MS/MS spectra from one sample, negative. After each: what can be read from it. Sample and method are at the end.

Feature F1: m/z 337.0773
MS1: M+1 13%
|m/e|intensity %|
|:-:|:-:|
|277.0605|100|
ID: [M-H]- of C12H18O11; a weak lead is ascorbyl glucoside, O=C1OC(C(O)CO)C(O)=C1OC1OC(CO)C(O)C(O)C1O or something close to it. Some main peaks are unassigned, so the spectrum may be mixed. RT 14.0 min. CE 35.

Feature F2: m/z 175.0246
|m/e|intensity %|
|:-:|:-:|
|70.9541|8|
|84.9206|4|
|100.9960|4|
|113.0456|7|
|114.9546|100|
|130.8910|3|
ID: Tentative composition C6H7O6-. This scan alone may not settle the call. Some main peaks are unassigned, so the spectrum may be mixed. RT 14.1 min. CE 35.

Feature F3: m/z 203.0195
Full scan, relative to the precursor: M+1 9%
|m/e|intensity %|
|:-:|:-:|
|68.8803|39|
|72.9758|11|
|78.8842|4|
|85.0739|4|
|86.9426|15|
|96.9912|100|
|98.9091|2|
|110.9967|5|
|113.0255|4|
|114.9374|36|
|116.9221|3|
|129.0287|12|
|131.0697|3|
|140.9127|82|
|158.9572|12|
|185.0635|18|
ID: The ion is C7H7O7-. This scan alone may not settle the call. Some main peaks are unassigned, so the spectrum may be mixed. RT 14.3 min. CE 35.

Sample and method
Listed for the study as a whole: Petroselinum crispum, blank sample
MS platform: LTQ-FT (Thermo Fisher Scientific)
Run details: treatment: cultivation shelf grown; cultivar: Paramount; organism: Petroselinum crispum; tissue: shoot
Study: LC-MS analysis of parsley
